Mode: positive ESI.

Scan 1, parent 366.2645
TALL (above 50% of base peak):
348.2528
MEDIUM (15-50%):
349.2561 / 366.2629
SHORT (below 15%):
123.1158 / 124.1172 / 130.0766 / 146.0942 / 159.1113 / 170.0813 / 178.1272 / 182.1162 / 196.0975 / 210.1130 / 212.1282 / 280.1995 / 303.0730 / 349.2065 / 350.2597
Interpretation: Best ion formula, uncertain: C21H36NO4+. Estimated probability 0.61. RT = 298 s.
Peak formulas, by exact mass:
- m/z 366.2629 precursor
- m/z 348.2528 C21H34NO3+ (loss of H2O)
- m/z 212.1282 C11H18NO3+ (loss of C10H18O)
- m/z 210.1130 C11H16NO3+ (loss of C10H20O)
- m/z 196.0975 C10H14NO3+ (loss of C11H22O)
- m/z 182.1162 C10H16NO2+ (loss of C11H20O2)
- m/z 170.0813 C8H12NO3+ (loss of C13H24O)
- m/z 123.1158 C9H15+

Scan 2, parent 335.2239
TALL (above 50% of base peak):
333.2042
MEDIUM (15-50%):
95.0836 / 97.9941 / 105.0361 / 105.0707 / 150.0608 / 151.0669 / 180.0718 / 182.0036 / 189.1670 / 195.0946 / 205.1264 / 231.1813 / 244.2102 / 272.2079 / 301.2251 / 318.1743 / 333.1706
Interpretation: Best ion formula, uncertain: C20H31O4+. This scan alone may not settle the call. RT = 312 s

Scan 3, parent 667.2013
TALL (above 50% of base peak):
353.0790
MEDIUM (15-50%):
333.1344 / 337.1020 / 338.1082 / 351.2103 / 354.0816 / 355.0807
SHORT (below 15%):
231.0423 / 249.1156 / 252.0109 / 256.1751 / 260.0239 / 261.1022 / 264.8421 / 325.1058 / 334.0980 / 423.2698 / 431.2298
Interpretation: Best ion formula, uncertain: C32H36NaO14+. This scan alone may not settle the call. Estimated probability 0.79. RT = 321 s

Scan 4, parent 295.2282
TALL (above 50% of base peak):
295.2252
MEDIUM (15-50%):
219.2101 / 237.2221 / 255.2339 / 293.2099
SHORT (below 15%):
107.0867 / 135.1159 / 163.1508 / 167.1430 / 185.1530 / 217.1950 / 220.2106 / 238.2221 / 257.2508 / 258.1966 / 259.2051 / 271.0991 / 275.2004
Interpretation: Best ion formula, uncertain: C18H31O3+. This scan alone may not settle the call. RT = 346 s

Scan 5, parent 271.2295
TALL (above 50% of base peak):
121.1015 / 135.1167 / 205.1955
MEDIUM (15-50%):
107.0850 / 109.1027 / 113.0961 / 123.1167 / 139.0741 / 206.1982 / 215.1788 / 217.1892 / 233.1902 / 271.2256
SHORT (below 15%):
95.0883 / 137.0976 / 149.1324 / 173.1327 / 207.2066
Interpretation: Best ion formula, uncertain: C16H31O3+. Estimated probability 0.78. RT = 358 s.
Peak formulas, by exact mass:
- m/z 271.2256 precursor
- m/z 205.1955 C15H25+ (loss of CH6O3)
- m/z 173.1327 C13H17+ (loss of C3H14O3)
- m/z 149.1324 C11H17+ (loss of C5H14O3)
- m/z 139.0741 C8H11O2+ (loss of C8H20O)
- m/z 135.1167 C10H15+ (loss of C6H16O3)
- m/z 123.1167 C9H15+ (loss of C7H16O3)
- m/z 121.1015 C9H13+ (loss of C7H18O3)
- m/z 113.0961 C7H13O+ (loss of C9H18O2)
- m/z 107.0850 C8H11+ (loss of C8H20O3)

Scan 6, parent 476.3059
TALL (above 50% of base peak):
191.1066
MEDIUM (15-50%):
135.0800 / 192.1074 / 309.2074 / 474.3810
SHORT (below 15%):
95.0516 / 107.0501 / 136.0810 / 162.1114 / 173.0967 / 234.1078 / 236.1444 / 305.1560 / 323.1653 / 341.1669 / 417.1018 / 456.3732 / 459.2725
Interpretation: Best ion formula, uncertain: C27H42NO6+. Estimated probability 0.53. RT = 364 s.
Peak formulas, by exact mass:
- m/z 459.2725 C27H39O6+ (loss of NH3)
- m/z 236.1444 C17H18N+
- m/z 191.1066 C12H15O2+
- m/z 173.0967 C12H13O+
- m/z 162.1114 C7H16NO3+
- m/z 135.0800 C9H11O+
- m/z 107.0501 C7H7O+

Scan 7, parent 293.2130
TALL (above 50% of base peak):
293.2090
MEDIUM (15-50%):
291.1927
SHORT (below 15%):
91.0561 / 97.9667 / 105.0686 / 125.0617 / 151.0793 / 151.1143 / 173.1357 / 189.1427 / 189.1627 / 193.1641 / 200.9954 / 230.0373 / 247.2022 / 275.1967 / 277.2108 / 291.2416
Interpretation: Best ion formula, uncertain: C18H29O3+. This scan alone may not settle the call. RT = 369 s

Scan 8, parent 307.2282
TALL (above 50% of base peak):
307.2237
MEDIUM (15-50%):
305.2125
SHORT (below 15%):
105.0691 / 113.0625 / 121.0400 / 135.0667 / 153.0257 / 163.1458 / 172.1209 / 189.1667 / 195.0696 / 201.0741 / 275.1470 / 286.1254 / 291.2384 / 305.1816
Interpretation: Best ion formula, uncertain: C19H31O3+. This scan alone may not settle the call. RT = 370 s

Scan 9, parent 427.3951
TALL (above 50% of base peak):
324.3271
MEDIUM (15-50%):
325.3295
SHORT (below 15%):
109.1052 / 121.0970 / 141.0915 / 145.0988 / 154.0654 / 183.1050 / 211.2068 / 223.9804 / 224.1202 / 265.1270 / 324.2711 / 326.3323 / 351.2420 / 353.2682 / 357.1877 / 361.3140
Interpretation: [M+H]+ of C25H50N2O3; a weak lead is carboxymethyl-dimethyl-[3-(octadecanoylamino)propyl]azanium, CCCCCCCCCCCCCCCCCC(=O)NCCC[N+](C)(C)CC(=O)[O-] or something close to it. Estimated probability 0.59. RT = 379 s.
Ranked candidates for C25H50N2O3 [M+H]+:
- carboxymethyl-dimethyl-[3-(octadecanoylamino)propyl]azanium, CCCCCCCCCCCCCCCCCC(=O)NCCC[N+](C)(C)CC(=O)[O-] 59%
- none of these 41%
Peak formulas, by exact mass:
- m/z 324.3271 C21H42NO+ (loss of C4H9NO2)

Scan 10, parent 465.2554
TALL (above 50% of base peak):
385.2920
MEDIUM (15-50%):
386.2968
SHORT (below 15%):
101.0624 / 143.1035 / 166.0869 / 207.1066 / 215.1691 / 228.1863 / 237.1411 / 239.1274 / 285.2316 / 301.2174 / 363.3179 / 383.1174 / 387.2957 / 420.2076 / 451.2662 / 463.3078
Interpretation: Best ion formula, uncertain: C20H43NaO8P+. Another ion of the same compound would help confirm this. Estimated probability 0.67. RT = 383 s.
Peak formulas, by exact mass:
- m/z 385.2920 C20H42NaO5+ (loss of HPO3)
- m/z 239.1274 C13H19O4+

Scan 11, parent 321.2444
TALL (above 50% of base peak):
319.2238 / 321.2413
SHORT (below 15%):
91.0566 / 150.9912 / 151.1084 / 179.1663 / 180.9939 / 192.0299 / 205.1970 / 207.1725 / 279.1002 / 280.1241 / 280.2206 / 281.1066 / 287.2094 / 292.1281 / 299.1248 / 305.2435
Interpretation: Best ion formula, uncertain: C20H33O3+. This scan alone may not settle the call. RT = 392 s

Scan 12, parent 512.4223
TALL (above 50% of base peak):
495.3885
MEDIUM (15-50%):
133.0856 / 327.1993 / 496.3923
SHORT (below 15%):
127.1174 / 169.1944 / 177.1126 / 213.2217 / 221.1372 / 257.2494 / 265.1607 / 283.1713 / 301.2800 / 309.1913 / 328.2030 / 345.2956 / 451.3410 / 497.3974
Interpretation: Likely formula C26H54O8 ([M+NH4]+, ion C26H58NO8+). Likely class: Organooxygen compounds. Estimated probability 0.82. RT = 398 s.
Ranked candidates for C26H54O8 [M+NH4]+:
- Dodecylheptaglycol, CCCCCCCCCCCCOCCOCCOCCOCCOCCOCCOCCO 54%
- none of these 46%
Peak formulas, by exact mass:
- m/z 495.3885 C26H55O8+ (loss of NH3)
- m/z 327.1993 C14H31O8+ (loss of C12H27N)
- m/z 283.1713 C12H27O7+
- m/z 265.1607 C12H25O6+
- m/z 221.1372 C10H21O5+
- m/z 213.2217 C14H29O+
- m/z 177.1126 C8H17O4+
- m/z 169.1944 C12H25+
- m/z 133.0856 C6H13O3+

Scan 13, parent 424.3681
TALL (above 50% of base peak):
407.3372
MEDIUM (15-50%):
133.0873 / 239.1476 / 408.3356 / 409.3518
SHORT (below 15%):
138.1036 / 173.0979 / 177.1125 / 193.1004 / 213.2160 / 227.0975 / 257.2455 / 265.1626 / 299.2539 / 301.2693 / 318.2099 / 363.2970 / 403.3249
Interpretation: Best ion formula, uncertain: C22H50NO6+. Estimated probability 0.80. RT = 398 s.
Peak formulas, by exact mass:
- m/z 407.3372 C22H47O6+ (loss of NH3)
- m/z 239.1476 C10H23O6+ (loss of C12H27N)

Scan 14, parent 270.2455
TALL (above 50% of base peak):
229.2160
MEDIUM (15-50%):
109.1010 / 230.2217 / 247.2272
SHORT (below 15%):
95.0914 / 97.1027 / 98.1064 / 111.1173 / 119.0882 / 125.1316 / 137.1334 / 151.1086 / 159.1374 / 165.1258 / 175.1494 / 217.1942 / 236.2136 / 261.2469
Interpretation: Best ion formula, uncertain: C16H32NO2+. Estimated probability 0.53. RT = 414 s.
Peak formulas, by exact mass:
- m/z 229.2160 C14H29O2+ (loss of C2H3N)
- m/z 217.1942 C16H25+ (loss of 2 H2O + NH3)
- m/z 159.1374 C9H19O2+ (loss of C7H13N)
- m/z 137.1334 C10H17+ (loss of C6H15NO2)
- m/z 125.1316 C9H17+ (loss of C7H15NO2)
- m/z 111.1173 C8H15+ (loss of C8H17NO2)
- m/z 109.1010 C8H13+ (loss of C8H19NO2)

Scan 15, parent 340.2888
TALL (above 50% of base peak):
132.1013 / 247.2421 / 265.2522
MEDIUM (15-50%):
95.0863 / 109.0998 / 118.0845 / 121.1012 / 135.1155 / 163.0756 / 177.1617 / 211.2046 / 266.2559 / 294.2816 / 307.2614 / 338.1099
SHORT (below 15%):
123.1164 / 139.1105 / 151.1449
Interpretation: Likely formula C20H37NO3 ([M+H]+, ion C20H38NO3+). Estimated probability 0.70. RT = 418 s.
Peak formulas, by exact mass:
- m/z 265.2522 C18H33O+ (loss of C2H5NO2)
- m/z 247.2421 C18H31+ (loss of C2H7NO3)
- m/z 211.2046 C14H27O+ (loss of C6H11NO2)
- m/z 177.1617 C13H21+ (loss of C7H17NO3)
- m/z 163.0756 C10H11O2+ (loss of C10H27NO)
- m/z 139.1105 C9H15O+
- m/z 135.1155 C10H15+
- m/z 132.1013 C6H14NO2+
- m/z 123.1164 C9H15+
- m/z 121.1012 C9H13+
- m/z 118.0845 C5H12NO2+
- m/z 109.0998 C8H13+
- m/z 95.0863 C7H11+

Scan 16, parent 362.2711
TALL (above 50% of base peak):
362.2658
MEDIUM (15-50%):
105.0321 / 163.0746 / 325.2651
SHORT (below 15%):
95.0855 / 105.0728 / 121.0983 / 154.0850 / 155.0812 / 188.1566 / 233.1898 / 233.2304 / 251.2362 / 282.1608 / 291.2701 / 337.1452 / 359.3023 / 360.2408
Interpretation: Best ion formula, uncertain: C22H36NO3+. RT = 418 s

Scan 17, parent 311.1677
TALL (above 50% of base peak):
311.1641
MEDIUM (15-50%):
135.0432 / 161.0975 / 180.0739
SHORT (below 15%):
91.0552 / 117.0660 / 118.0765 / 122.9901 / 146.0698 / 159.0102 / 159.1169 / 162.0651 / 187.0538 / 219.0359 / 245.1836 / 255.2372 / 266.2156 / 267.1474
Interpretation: Best ion formula, uncertain: C20H23O3+. RT = 429 s

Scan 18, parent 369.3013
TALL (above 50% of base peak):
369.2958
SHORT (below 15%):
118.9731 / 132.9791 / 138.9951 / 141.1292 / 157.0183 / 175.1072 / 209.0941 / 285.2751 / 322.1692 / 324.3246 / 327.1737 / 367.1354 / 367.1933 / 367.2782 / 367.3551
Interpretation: Best ion formula, uncertain: C22H41O4+. This scan alone may not settle the call. RT = 443 s

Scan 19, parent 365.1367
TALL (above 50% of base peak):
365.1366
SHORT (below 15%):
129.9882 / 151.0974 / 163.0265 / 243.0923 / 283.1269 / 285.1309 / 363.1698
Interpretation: Ion formula C20H22NaO5+; adduct and structure open. Another ion of the same compound would help confirm this. RT = 497 s

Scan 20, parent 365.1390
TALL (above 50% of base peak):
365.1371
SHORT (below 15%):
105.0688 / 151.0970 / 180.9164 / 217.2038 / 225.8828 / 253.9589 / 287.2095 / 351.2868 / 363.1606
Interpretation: Best ion formula, uncertain: C20H22NaO5+. This scan alone may not settle the call. RT = 518 s

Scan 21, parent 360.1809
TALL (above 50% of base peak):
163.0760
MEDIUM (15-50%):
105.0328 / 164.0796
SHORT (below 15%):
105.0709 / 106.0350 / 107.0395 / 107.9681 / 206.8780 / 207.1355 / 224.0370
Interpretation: [M+NH4]+ of C20H22O5; probably Di(propylene glycol) dibenzoate, CC(COCC(C)OC(=O)c1ccccc1)OC(=O)c1ccccc1 or a near isomer. Likely class: Benzene and substituted derivatives. Estimated probability 0.81. RT = 548 s.
Ranked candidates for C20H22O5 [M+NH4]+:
- Di(propylene glycol) dibenzoate, CC(COCC(C)OC(=O)c1ccccc1)OC(=O)c1ccccc1 33%
- 2-(2-benzoyloxypropoxy)propyl benzoate, CC(COC(=O)c1ccccc1)OCC(C)OC(=O)c1ccccc1 14%
- 2-(1-benzoyloxypropan-2-yloxy)propyl benzoate, CC(COC(=O)c1ccccc1)OC(C)COC(=O)c1ccccc1 6%
- 3-(3-benzoyloxypropoxy)propyl benzoate, O=C(OCCCOCCCOC(=O)c1ccccc1)c1ccccc1 4%
- none of these 43%
Peak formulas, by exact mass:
- m/z 207.1355 C13H19O2+ (loss of C7H7NO3)
- m/z 163.0760 C10H11O2+ (loss of C10H15NO3)
- m/z 105.0709 C8H9+
- m/z 105.0328 C7H5O+

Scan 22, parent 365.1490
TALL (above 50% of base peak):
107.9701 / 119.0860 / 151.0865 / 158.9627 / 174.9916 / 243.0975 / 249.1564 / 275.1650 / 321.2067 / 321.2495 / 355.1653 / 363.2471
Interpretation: Best ion formula, uncertain: C19H22N2NaO4+. Another ion of the same compound would help confirm this. RT = 574 s

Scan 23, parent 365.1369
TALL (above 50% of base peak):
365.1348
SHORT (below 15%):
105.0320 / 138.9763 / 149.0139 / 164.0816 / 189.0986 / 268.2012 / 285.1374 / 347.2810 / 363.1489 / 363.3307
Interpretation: Ion formula C20H22NaO5+; adduct and structure open. Another ion of the same compound would help confirm this. RT = 577 s

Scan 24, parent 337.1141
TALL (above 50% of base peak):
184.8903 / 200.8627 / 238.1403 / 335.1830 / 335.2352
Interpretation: Best ion formula, uncertain: C16H23ClNaO4+. Another ion of the same compound would help confirm this. RT = 577 s

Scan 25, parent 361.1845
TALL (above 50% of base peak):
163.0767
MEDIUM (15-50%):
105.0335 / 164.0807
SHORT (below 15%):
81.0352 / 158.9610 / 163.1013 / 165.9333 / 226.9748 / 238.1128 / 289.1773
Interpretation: Best ion formula, uncertain: C20H26NO5+. What was isolated is the M+1 isotope of that ion. RT = 584 s

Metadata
Organism or sample type: Homo sapiens
Acquired on: maXis
Preparation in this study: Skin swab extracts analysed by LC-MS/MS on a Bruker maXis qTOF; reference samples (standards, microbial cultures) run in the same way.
Material: skin swab
Title: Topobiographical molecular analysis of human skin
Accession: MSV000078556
